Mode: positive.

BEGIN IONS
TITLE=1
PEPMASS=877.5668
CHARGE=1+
67.0545 38 C5H7+
71.0858 26 C5H11+
79.0545 27 C6H7+
81.0698 43 C6H9+
87.0441 49 C4H7O2+
89.0597 100 C4H9O2+
91.0541 28 C7H7+
93.0698 26 C7H9+
95.0856 46 C7H11+
105.0698 26 C8H9+
119.0858 34 C9H11+
121.1010 33 C9H13+
133.0861 42
877.5656 43 C44H86KO14+ precursor
END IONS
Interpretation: Ion C44H86KO14+, likely [M+K]+ of C44H86O14; structure open. Another ion of the same compound would help confirm this. Retention time: 9.0 min.

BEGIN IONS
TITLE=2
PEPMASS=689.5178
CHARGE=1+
57.0705 3 C4H9+
59.0497 3 C3H7O+
67.0544 4 C5H7+
71.0858 3 C5H11+
81.0699 6 C6H9+
89.0597 9
95.0855 7 C7H11+
109.1009 5 C8H13+
121.1013 5 C9H13+
123.1170 3 C9H15+
133.0862 4
227.2003 13 C14H27O2+
371.3675 6 C27H47+
689.5192 100 C36H74NaO10+ precursor
END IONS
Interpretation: Tentatively CCCCCCCCCCCCOCC(C)OCC(C)OCC(C)OCC(C)OCC(C)OCC(C)OCCOCCOCCO or a related isomer (C36H74O10, [M+Na]+). Likely class: Organooxygen compounds. Another ion of the same compound would help confirm this. Retention time: 9.0 min.

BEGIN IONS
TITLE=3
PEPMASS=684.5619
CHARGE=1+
57.0703 21 C4H9+
59.0495 6 C3H7O+
71.0858 23 C5H11+
73.0650 7 C4H9O+
85.1012 18 C6H13+
87.0441 8 C4H7O2+
89.0597 100
97.1012 8 C7H13+
133.0858 49
177.1121 16
227.2006 12 C14H27O2+
311.2936 27 C20H39O2+
312.2970 33
313.3001 8
END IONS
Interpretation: Ion C36H78NO10+, likely [M+NH4]+ of C36H74O10; structure open. Likely class: Organooxygen compounds. Retention time: 9.0 min.
Ranked candidates for C36H74O10 [M+NH4]+: CCCCCCCCCCCCCCCCCCOCCOCCOCCOCCOCCOCCOCCOCCOCCO, p=0.30 | CCCCCCCCCCCCCCCCOCC(C)OCC(C)OCCOCCOCCOCCOCCOCCOCCO, p=0.17 | CCCCCCCCCCCCCCOCC(C)OCC(C)OCC(C)OCC(C)OCCOCCOCCOCCOCCO, p=0.04 | not listed, p=0.49

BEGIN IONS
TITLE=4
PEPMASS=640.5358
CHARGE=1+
57.0703 22 C4H9+
69.0702 4
71.0858 24 C5H11+
73.0650 7 C4H9O+
83.0856 5 C6H11+
85.1012 18 C6H13+
87.0441 5 C4H7O2+
89.0597 100
97.1012 7 C7H13+
111.1168 4 C8H15+
117.0909 6 C6H13O2+
133.0859 51
177.1121 15
447.3468 4
END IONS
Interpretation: Tentatively CCCCCCCCCCCCCCCCCCOCCOCCOCCOCCOCCOCCOCCOCCO or a related isomer (C34H70O9, [M+NH4]+). Likely class: Organooxygen compounds. Retention time: 9.0 min.
Ranked candidates for C34H70O9 [M+NH4]+: CCCCCCCCCCCCCCCCCCOCCOCCOCCOCCOCCOCCOCCOCCO, p=0.62 | not listed, p=0.38

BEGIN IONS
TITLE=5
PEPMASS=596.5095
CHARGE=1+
57.0704 21 C4H9+
71.0858 25 C5H11+
73.0651 8 C4H9O+
83.0856 6 C6H11+
85.1013 17 C6H13+
87.0441 4 C4H7O2+
89.0597 100
97.1012 7 C7H13+
117.0911 6 C6H13O2+
133.0859 52
177.1120 15
311.2938 14 C20H39O2+
312.2971 20
327.2009 7 C14H31O8+
END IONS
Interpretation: Tentatively CCCCCCCCCCCCCCCCCCOCCOCCOCCOCCOCCOCCOCCO or a related isomer (C32H66O8, [M+NH4]+). Likely class: Organooxygen compounds. Retention time: 9.0 min.
Ranked candidates for C32H66O8 [M+NH4]+: CCCCCCCCCCCCCCCCCCOCCOCCOCCOCCOCCOCCOCCO, p=0.50 | not listed, p=0.50

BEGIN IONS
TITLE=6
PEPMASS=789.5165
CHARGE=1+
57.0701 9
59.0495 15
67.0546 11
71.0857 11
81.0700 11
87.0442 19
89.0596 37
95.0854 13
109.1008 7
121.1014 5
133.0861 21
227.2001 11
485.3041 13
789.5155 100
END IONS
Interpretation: Fragments with one fitting formula: 121.1014 C9H13+, 109.1008 C8H13+, 95.0854 C7H11+, 89.0596 C4H9O2+, 87.0442 C4H7O2+, 81.0700 C6H9+, 71.0857 C5H11+, 67.0546 C5H7+, 59.0495 C3H7O+, 57.0701 C4H9+. Commonly read as 89.0596 (polyethylene glycol unit), though other structures fit. No formula scored well. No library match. Retention time: 9.0 min.

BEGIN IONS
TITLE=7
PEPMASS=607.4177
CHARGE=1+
57.0703 18 C4H9+
59.0496 52 C3H7O+
67.0546 15 C5H7+
81.0700 24 C6H9+
87.0442 33 C4H7O2+
89.0598 30
95.0856 29 C7H11+
109.1010 18 C8H13+
227.2008 39 C14H27O2+
311.2938 100 C20H39O2+
339.3255 34 C22H43O2+
487.3755 31 C29H52NaO4+ (C4H8O4 lost)
547.3955 41 C31H56NaO6+ (C2H4O2 lost)
607.4178 73 C33H60NaO8+ precursor
END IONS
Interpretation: Ion C33H60NaO8+, likely [M+Na]+ of C33H60O8; structure open. Retention time: 9.0 min.

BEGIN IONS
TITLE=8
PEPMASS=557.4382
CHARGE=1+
59.0496 4 C3H7O+
71.0859 1 C5H11+
80.9481 1
83.0857 1 C6H11+
87.0443 1 C4H7O2+
89.0598 2
90.9768 1
133.0862 1
157.1224 1 C9H17O2+
171.1383 1 C10H19O2+
216.9232 1
227.2009 1 C14H27O2+
557.4407 100 C30H62NaO7+ precursor
END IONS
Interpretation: Tentatively CCCCCCCCCCCCCCCCCCOCCOCCOCCOCCOCCOCCO or a related isomer (C30H62O7, [M+Na]+). Likely class: Organooxygen compounds. Another ion of the same compound would help confirm this. Retention time: 9.0 min.

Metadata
Acquired on: Q Exactive
Study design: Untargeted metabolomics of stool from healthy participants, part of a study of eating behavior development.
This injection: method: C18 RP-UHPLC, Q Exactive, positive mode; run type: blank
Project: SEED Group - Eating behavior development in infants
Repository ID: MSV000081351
